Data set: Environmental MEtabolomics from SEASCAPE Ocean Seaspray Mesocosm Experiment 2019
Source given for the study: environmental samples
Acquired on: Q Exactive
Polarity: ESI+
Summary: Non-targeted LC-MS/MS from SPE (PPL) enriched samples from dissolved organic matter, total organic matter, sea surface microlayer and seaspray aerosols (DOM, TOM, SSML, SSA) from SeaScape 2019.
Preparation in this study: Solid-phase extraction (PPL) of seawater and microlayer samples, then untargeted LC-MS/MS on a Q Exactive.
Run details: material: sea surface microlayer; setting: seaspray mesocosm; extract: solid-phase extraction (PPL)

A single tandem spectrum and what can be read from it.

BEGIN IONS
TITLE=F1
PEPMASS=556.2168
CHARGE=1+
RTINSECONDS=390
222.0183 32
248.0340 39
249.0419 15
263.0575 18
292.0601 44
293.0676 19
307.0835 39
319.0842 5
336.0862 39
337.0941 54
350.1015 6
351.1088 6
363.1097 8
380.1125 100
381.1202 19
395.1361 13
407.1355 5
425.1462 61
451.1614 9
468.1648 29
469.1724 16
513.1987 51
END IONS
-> Tentative formulas, best first: C29H34NO10+, score 0.64. Assuming C29H34NO10+: fragment formulas: 468.1648 C25H26NO8+, 380.1125 C21H18NO6+, 350.1015 C20H16NO5+, 336.0862 C19H14NO5+, 292.0601 C17H10NO4+.
